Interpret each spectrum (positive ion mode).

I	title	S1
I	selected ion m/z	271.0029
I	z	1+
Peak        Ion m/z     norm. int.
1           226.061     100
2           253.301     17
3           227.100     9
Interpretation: Reads as inorganic or metal-containing ion. This scan alone may not settle the call. Estimated probability 0.78. Retention 7.5 min.

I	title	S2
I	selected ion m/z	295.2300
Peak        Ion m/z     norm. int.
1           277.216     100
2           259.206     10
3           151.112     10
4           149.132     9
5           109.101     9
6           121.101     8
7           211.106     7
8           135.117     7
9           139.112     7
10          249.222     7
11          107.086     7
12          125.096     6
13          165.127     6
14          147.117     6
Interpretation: Unassigned. Retention 8.0 min.

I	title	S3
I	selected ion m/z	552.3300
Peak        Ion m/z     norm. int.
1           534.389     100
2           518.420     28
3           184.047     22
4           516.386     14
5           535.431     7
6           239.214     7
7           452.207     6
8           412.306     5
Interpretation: Composition C26H51NO9P+; not identified further. This scan alone may not settle the call. Much of the strong signal is not assigned to this ion. Retention 7.9 min.

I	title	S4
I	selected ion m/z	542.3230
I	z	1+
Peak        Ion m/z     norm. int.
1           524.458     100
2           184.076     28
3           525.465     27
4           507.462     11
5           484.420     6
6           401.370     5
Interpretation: Tentative composition C28H49NO7P+. Much of the strong signal is not assigned to this ion. Retention 8.6 min.

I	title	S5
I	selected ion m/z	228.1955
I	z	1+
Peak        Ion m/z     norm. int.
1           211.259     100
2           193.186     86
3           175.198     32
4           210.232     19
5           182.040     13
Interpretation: Tentative composition C13H26NO2+. Much of the strong signal is not assigned to this ion. Retention 7.1 min.

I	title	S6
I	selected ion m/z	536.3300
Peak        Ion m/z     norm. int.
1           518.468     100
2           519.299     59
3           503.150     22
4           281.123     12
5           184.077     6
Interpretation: Composition C26H51NO8P+; not identified further. This scan alone may not settle the call. Much of the strong signal is not assigned to this ion. Retention 8.3 min.

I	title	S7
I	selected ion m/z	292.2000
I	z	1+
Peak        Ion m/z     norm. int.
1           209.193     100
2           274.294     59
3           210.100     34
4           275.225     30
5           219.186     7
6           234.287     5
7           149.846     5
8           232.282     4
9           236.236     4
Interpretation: Tentative composition C16H26N3O2+. This scan alone may not settle the call. Retention 7.6 min.

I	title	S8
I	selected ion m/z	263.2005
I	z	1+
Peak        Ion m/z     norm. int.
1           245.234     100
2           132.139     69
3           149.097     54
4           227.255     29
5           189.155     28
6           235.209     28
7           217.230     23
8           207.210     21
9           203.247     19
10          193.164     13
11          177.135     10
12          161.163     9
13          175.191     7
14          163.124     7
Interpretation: Composition C17H27O2+; not identified further. This scan alone may not settle the call. Much of the strong signal is not assigned to this ion. Retention 7.1 min.

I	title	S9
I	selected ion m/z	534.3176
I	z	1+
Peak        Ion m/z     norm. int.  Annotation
1           184.073     100         C5H15NO4P+
2           104.107     28          C5H14NO+
3           534.318     12          C26H49NO8P+ (precursor)
4           516.308     4           C26H47NO7P+ loss of H2O
Interpretation: Probably PC 18:2, C26H48NO8P, as [M+H]+. Estimated probability 0.87. Retention 7.9 min.

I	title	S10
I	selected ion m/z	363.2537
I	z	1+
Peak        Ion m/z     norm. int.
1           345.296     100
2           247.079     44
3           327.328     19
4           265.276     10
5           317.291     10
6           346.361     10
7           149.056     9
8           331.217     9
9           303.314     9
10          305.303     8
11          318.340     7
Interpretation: Composition C22H35O4+; not identified further. This scan alone may not settle the call. Much of the strong signal is not assigned to this ion. Retention 8.3 min.

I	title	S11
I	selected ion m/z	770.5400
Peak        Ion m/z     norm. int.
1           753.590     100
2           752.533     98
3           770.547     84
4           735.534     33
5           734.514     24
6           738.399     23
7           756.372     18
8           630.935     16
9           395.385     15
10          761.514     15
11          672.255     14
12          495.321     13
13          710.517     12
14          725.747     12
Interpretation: Mass differences fit H2O to 752.533, C2H4O2 to 710.517. Retention 7.5 min.

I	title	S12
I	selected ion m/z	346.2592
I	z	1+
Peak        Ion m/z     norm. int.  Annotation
1           171.102     100         C9H15O3+
2           277.216     82
3           125.096     78          C8H13O+
4           161.132     66          C12H17+
5           99.081      62          C6H11O+
6           189.112     46          C9H17O4+
7           179.143     40          C12H19O+
8           97.101      39          C7H13+
9           95.086      32          C7H11+
10          133.101     25          C10H13+
11          151.112     18          C10H15O+
12          107.086     17          C8H11+
13          119.086     14          C9H11+
14          93.070      12          C7H9+
Interpretation: Tentative composition C18H36NO5+. Estimated probability 0.70. Retention 8.5 min.

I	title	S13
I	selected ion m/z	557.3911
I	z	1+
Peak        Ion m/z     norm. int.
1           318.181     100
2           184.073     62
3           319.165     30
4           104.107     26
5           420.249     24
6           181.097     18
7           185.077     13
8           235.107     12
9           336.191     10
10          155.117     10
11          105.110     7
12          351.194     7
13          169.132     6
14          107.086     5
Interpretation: By mass alone: 107.086 C8H11+, 104.107 C5H14NO+. Commonly read as 104.107 (choline), though other structures fit. Retention 7.0 min.

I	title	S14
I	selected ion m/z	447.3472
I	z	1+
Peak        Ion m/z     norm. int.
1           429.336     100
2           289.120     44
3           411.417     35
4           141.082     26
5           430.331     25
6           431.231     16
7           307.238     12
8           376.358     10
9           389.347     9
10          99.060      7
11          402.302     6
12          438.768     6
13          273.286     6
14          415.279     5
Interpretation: Tentative composition C28H47O4+. Much of the strong signal is not assigned to this ion. Retention 8.2 min.

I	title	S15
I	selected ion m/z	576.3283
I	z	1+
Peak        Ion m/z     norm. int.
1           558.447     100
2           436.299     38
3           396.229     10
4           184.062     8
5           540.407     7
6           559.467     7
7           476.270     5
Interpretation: Composition C28H51NO9P+; not identified further. This scan alone may not settle the call. Much of the strong signal is not assigned to this ion. Retention 7.2 min.

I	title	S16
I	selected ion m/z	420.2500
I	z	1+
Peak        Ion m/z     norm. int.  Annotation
1           318.181     100         C17H24N3O3+
2           319.165     62          C17H23N2O4+
3           181.097     35          C9H13N2O2+
4           235.107     23          C12H15N2O3+
5           336.191     19          C17H26N3O4+ loss of C5H8O
6           291.170     14          C16H23N2O3+
7           252.134     10          C12H18N3O3+
8           420.245     8           C22H34N3O5+ (precursor)
9           236.091     7           C12H14NO4+
10          152.034     6           C7H6NO3+
11          156.102     6           C8H14NO2+
12          234.124     6           C12H16N3O2+
Interpretation: C22H34N3O5+; most likely C22H33N3O5 as [M+H]+. No structure assigned. Likely class: Carboxylic acids and derivatives. Estimated probability 0.71. Retention 6.8 min.

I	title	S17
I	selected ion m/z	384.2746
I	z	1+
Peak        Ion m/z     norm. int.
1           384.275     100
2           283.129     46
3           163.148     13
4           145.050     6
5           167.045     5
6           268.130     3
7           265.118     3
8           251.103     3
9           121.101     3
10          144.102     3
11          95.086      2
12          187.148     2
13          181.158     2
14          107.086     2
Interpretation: Tentative composition C21H38NO5+. Retention 6.8 min.

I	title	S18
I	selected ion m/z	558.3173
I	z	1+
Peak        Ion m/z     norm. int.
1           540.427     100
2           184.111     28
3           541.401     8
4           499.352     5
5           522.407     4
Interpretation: Composition C28H49NO8P+; not identified further. This scan alone may not settle the call. Much of the strong signal is not assigned to this ion. Retention 8.4 min.

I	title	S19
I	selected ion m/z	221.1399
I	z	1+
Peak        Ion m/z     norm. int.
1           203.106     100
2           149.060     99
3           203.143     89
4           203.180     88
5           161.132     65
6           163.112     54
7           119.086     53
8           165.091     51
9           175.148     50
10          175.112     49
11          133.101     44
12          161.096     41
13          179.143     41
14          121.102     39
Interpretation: By mass alone: 161.132 C12H17+. Retention 8.2 min.

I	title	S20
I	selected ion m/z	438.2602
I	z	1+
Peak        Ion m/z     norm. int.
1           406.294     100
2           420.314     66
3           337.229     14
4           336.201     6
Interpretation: Tentative composition C22H36N3O6+. This scan alone may not settle the call. Much of the strong signal is not assigned to this ion. Retention 8.3 min.

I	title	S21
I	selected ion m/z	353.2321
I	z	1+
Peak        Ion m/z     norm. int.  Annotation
1           137.060     100         C8H9O2+
2           336.252     37
3           164.107     32
4           131.086     31          C10H11+
5           117.070     29          C9H9+
6           103.075     24          C5H11O2+
7           109.065     24          C7H9O+
8           177.091     22          C11H13O2+
9           301.216     21
10          119.085     21          C9H11+
11          93.070      20          C7H9+
12          163.148     20          C12H19+
13          121.101     19          C9H13+
14          318.242     19
Interpretation: C20H33O5+; most likely C20H32O5 as [M+H]+. No structure assigned. Estimated probability 0.84. Retention 7.2 min.

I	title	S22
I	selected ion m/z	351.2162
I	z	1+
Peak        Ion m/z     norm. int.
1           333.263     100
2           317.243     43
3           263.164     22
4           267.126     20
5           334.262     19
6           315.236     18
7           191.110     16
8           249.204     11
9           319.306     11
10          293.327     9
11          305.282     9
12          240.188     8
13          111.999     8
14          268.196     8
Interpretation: Tentative composition C20H31O5+. This scan alone may not settle the call. Much of the strong signal is not assigned to this ion. Retention 7.3 min.

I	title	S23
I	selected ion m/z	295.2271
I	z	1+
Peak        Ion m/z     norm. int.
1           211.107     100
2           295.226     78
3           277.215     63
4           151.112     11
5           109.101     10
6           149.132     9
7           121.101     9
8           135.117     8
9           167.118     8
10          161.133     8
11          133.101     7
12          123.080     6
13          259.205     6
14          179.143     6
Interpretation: Composition C18H31O3+; not identified further. Retention 6.9 min.

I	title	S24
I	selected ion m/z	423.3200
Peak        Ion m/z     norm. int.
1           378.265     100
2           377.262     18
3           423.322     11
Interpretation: Ranked ion formulas (unconfirmed): C24H43N2O4+ (score 0.81, explains 76%). If right, neutral C24H42N2O4, [M+H]+. Retention 8.5 min.

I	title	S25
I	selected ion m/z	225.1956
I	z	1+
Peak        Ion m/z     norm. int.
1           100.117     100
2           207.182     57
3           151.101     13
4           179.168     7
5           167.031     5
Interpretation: Tentative composition C13H25N2O+. Much of the strong signal is not assigned to this ion. Retention 8.0 min.

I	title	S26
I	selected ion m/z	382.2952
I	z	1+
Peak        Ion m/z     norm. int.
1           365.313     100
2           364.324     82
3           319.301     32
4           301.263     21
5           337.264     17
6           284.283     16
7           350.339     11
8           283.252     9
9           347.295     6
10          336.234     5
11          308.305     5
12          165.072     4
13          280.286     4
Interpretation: Tentative composition C22H40NO4+. This scan alone may not settle the call. Much of the strong signal is not assigned to this ion. Retention 8.0 min.

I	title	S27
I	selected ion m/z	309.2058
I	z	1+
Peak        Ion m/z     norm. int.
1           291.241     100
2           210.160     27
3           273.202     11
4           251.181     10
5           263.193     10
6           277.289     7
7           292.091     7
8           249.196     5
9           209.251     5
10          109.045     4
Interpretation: Tentative composition C18H29O4+. This scan alone may not settle the call. Much of the strong signal is not assigned to this ion. Retention 7.1 min.

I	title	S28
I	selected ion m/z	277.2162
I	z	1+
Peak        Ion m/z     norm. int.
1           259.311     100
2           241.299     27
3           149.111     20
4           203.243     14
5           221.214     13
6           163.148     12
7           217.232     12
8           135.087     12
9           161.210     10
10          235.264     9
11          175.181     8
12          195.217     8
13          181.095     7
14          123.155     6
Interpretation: Tentative composition C18H29O2+. Possibly formed in the source. Much of the strong signal is not assigned to this ion. Retention 7.1 min.

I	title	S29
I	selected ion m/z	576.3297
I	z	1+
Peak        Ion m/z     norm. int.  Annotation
1           184.073     100         C5H15NO4P+
2           104.107     43          C5H14NO+
3           576.328     32          C28H51NO9P+ (precursor)
4           240.099     8           C8H19NO5P+
5           558.318     7           C28H49NO8P+ loss of H2O
6           187.096     4           C9H15O4+
7           133.086     4           C6H13O3+
Interpretation: C28H51NO9P+; most likely C28H50NO9P as [M+H]+. No structure assigned. Likely class: Glycerophospholipids. Estimated probability 0.93. Retention 8.3 min.

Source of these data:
Sample origin: Mus musculus; MERS coronavirus
Mass spectrometer: LTQ Orbitrap Velos
This injection: treatment: icMERS-CoV MA1 infection, 5x10^6 pfu; strain: C57BL/6J-hDPP4; time: day 4; method: lipidomics LC-MS/MS positive mode, LTQ Orbitrap Velos, HSS T3; dose: 5x10^6 pfu; material: lung
Title: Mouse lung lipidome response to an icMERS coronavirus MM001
